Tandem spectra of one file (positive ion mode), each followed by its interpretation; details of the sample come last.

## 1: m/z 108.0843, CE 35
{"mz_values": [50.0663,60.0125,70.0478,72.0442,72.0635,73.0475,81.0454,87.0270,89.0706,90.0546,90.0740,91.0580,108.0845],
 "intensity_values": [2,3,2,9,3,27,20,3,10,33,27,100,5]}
Precursor loses NH3 to 91.0580, H2O to 90.0740, H2O + NH3 to 73.0475. Formula: undetermined. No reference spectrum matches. Retention 577 s.

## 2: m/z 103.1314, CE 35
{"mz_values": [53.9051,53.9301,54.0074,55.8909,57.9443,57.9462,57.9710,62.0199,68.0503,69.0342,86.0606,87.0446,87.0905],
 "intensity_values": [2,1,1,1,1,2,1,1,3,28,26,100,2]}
Tentative composition C6H16N+. The selected precursor is its M+1 isotope peak. Retention 576 s.

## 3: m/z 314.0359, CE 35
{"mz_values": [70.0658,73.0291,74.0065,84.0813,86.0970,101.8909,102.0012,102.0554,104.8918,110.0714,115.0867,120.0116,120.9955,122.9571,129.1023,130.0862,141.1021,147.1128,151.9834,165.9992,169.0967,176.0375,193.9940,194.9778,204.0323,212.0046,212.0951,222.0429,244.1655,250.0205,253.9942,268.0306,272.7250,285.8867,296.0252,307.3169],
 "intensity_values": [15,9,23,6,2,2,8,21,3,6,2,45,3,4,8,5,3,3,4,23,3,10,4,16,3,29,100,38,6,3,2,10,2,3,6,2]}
Fragments with one fitting formula: 110.0714 C5H8N3+, 102.0554 C4H8NO2+, 84.0813 C5H10N+, 73.0291 C3H5O2+, 70.0658 C4H8N+. Formula: undetermined. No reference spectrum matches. Retention 577 s.

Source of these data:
Organism: Bacteroides fragilis
Mass spectrometer: Thermo Q-Exactive HF
Method: HILIC-HRMS
Time: 24 h
Material: microbial cells
Treatment: 13C-labelled inulin tracer
Strain: ATCC 25285
Project: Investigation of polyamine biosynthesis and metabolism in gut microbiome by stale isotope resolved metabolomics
